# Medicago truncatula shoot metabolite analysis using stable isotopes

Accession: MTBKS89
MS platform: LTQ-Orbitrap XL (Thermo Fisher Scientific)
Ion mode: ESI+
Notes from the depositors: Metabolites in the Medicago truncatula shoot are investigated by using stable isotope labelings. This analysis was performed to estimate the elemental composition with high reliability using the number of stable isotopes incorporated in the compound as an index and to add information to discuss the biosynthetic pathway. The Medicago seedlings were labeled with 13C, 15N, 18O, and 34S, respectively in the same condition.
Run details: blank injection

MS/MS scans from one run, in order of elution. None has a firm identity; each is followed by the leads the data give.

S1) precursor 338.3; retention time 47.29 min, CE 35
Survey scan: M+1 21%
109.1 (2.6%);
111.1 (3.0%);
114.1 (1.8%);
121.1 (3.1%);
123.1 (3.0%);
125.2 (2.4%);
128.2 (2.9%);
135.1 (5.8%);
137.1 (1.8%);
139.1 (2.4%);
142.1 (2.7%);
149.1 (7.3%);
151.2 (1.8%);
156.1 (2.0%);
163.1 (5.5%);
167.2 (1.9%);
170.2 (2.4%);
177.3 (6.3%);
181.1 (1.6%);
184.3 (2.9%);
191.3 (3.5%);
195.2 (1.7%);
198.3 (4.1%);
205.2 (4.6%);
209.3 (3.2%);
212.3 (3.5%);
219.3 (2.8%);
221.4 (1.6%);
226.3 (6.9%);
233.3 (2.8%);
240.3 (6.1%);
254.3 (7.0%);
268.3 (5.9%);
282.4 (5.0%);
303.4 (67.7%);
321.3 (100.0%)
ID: Best ion formula, uncertain: C22H44NO+. This spectrum alone may not be enough to confirm it.

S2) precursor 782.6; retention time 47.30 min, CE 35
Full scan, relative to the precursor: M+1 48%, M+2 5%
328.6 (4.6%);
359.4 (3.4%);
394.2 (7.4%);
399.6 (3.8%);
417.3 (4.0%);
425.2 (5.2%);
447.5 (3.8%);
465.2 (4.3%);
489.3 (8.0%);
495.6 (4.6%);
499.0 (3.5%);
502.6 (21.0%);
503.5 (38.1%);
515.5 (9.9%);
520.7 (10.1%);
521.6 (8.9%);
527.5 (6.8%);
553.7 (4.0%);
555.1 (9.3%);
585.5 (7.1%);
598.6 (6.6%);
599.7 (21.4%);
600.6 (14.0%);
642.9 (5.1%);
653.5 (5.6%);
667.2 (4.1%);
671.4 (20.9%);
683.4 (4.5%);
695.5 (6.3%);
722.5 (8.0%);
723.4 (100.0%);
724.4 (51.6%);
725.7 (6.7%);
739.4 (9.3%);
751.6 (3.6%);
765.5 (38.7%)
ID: Best ion formula, uncertain: C44H81NO8P+. This spectrum alone may not be enough to confirm it.

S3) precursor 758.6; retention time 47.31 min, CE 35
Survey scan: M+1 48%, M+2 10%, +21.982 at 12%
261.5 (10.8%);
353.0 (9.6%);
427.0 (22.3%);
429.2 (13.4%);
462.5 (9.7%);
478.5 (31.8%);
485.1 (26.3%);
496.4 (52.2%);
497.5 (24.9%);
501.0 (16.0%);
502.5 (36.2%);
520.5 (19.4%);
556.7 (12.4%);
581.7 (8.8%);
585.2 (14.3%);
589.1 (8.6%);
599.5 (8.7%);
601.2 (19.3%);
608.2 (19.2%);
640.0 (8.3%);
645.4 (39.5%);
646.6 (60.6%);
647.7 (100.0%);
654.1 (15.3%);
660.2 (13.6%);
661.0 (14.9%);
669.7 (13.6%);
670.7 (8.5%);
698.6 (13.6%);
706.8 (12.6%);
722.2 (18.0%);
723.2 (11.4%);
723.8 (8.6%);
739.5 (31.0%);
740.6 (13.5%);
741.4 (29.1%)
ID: Best ion formula, uncertain: C42H81NO8P+. This spectrum alone may not be enough to confirm it.

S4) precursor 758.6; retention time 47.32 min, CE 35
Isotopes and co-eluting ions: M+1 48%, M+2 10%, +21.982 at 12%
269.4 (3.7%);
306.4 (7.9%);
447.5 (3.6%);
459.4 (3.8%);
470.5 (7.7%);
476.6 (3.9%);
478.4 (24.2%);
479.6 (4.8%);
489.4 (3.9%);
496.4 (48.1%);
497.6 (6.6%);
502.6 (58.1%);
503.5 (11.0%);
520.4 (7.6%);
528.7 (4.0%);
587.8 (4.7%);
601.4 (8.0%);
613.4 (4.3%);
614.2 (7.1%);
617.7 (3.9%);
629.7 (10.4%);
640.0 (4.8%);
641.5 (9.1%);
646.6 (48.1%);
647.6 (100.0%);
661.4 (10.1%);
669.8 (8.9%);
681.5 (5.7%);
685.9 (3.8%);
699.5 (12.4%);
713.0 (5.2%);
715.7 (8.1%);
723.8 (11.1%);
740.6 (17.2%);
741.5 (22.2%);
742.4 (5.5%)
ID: Best ion formula, uncertain: C42H81NO8P+. This spectrum alone may not be enough to confirm it.

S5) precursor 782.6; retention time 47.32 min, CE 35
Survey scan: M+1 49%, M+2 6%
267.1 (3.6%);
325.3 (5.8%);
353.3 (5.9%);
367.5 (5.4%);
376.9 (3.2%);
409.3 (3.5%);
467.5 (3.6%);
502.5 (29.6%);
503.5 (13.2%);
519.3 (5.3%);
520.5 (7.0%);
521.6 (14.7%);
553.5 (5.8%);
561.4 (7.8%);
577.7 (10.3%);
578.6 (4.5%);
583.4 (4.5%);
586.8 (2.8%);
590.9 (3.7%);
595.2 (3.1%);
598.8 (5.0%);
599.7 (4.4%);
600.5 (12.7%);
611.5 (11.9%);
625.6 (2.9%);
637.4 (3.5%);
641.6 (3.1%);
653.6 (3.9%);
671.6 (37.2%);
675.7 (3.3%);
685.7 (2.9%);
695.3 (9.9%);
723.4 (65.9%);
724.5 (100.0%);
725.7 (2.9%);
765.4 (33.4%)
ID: Best ion formula, uncertain: C44H81NO8P+. This spectrum alone may not be enough to confirm it.

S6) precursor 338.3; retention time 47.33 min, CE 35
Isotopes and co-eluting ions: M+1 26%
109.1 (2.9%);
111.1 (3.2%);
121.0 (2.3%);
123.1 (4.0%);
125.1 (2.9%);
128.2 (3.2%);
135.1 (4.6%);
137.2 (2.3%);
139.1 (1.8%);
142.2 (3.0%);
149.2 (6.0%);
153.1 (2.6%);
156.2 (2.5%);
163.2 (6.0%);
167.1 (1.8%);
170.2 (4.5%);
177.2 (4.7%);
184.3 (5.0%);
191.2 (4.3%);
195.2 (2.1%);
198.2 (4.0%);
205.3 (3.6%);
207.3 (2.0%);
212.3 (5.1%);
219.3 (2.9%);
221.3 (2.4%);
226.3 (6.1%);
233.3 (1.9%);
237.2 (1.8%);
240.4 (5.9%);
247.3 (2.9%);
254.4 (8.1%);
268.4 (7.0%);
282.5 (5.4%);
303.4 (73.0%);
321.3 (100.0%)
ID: Best ion formula, uncertain: C22H44NO+. This spectrum alone may not be enough to confirm it.

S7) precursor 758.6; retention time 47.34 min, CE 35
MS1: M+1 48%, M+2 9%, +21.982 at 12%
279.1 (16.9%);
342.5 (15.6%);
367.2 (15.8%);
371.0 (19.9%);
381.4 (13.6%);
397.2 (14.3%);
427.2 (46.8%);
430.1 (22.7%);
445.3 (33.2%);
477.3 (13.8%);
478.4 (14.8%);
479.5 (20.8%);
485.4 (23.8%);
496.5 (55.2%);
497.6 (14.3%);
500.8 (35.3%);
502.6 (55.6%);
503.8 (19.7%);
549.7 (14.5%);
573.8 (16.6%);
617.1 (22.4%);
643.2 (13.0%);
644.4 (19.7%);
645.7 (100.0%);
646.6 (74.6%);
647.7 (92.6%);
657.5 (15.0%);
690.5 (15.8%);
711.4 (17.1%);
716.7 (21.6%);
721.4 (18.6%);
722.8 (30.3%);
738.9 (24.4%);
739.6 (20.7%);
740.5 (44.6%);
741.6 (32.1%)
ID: Best ion formula, uncertain: C42H81NO8P+. This spectrum alone may not be enough to confirm it.

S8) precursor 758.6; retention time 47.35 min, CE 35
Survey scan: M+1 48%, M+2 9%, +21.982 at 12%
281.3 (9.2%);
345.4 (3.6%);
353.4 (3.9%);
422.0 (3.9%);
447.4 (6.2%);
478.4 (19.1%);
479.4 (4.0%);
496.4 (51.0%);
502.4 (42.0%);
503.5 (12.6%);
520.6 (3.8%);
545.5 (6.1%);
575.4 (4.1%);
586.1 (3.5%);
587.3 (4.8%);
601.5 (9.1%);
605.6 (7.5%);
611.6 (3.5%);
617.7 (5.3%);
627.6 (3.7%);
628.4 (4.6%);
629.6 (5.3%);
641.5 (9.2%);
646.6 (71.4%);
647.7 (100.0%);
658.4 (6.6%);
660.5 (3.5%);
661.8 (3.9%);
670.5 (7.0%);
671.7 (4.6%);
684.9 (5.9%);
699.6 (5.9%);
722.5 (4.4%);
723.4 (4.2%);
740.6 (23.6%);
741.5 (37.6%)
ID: Best ion formula, uncertain: C42H81NO8P+. This spectrum alone may not be enough to confirm it.

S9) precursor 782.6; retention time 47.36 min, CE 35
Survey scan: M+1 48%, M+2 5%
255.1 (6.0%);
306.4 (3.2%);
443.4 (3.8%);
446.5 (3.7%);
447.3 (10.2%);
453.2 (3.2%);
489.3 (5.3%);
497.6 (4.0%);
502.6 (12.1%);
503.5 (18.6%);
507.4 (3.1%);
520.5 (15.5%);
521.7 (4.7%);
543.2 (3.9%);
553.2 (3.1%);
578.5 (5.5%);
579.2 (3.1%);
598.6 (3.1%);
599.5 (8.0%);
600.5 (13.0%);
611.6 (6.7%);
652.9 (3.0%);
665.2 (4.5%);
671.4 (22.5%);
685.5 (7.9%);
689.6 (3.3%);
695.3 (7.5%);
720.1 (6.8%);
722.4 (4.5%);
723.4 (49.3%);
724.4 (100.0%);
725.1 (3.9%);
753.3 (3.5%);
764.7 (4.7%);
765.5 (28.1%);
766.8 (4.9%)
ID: Best ion formula, uncertain: C44H81NO8P+. This spectrum alone may not be enough to confirm it.

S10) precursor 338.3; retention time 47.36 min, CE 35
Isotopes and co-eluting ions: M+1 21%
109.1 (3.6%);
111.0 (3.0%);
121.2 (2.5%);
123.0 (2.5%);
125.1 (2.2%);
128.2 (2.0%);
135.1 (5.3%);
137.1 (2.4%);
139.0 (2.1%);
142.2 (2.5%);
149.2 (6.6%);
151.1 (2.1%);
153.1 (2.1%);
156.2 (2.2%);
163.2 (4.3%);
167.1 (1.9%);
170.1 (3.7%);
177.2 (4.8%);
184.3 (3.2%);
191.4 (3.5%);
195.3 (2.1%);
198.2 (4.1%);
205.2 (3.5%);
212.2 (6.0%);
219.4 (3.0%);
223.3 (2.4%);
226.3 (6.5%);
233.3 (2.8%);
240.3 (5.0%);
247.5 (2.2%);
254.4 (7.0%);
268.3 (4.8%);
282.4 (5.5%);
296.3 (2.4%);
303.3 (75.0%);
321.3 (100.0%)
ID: Best ion formula, uncertain: C22H44NO+. This spectrum alone may not be enough to confirm it.

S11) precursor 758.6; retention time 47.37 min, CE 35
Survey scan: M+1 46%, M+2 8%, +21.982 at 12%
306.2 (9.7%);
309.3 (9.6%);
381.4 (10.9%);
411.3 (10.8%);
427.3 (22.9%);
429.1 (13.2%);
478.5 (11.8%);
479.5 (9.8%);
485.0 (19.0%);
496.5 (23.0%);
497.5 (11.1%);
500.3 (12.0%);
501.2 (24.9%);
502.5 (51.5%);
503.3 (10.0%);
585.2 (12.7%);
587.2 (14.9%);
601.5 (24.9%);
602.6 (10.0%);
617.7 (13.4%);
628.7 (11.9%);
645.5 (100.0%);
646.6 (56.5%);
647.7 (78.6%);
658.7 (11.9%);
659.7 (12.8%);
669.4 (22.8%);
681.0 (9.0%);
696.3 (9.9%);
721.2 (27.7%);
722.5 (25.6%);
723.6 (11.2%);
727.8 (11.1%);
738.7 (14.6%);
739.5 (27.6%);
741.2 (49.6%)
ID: Best ion formula, uncertain: C42H81NO8P+. This spectrum alone may not be enough to confirm it.

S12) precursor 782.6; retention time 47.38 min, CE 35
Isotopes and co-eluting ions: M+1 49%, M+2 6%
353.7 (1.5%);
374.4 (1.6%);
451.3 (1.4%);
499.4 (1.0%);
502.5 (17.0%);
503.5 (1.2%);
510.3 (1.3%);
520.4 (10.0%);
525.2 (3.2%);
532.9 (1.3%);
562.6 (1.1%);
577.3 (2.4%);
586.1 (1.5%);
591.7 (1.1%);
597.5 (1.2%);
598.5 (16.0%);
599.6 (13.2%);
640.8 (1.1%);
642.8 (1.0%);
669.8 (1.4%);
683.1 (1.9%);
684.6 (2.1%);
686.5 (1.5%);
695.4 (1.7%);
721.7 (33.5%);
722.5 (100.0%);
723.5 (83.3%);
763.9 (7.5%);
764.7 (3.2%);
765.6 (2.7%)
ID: Best ion formula, uncertain: C42H82NNaO8P+. This spectrum alone may not be enough to confirm it.

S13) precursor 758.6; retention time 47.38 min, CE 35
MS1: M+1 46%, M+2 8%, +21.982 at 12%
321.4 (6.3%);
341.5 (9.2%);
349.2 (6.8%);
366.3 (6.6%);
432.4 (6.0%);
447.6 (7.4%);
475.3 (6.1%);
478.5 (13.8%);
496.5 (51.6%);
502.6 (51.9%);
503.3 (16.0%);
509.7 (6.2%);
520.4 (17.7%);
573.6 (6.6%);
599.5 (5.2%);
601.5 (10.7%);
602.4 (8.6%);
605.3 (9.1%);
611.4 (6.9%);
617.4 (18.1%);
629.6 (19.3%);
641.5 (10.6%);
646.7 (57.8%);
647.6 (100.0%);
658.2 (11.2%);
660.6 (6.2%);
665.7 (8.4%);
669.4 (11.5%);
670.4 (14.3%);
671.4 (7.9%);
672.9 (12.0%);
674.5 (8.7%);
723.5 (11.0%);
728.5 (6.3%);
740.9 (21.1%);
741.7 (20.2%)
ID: Best ion formula, uncertain: C42H81NO8P+. This spectrum alone may not be enough to confirm it.

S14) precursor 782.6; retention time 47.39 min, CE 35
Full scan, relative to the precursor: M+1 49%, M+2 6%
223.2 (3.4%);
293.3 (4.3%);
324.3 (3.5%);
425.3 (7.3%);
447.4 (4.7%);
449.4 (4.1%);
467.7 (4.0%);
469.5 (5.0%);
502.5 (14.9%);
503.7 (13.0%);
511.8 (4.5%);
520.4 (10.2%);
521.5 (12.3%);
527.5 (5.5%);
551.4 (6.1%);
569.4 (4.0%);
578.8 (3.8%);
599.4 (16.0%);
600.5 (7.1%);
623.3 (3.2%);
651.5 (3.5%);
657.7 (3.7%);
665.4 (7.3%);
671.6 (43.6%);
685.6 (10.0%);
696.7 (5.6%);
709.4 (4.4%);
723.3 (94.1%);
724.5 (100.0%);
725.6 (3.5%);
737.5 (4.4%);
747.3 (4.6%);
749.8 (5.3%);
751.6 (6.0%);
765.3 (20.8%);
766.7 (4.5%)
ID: Best ion formula, uncertain: C44H81NO8P+. This spectrum alone may not be enough to confirm it.

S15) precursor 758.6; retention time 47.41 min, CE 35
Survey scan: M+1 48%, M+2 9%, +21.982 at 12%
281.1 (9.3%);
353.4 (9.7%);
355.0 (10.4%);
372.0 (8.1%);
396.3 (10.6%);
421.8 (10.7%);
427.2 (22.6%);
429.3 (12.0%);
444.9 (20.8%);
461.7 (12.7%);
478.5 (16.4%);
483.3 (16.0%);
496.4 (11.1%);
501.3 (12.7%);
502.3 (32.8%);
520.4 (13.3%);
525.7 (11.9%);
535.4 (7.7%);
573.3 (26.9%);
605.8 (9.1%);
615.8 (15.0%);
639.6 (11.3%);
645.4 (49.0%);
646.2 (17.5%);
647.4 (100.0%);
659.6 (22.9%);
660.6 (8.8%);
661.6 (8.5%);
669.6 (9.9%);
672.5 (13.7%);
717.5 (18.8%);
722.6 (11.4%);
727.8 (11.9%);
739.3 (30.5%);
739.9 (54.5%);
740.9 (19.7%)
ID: Best ion formula, uncertain: C42H81NO8P+. This spectrum alone may not be enough to confirm it.
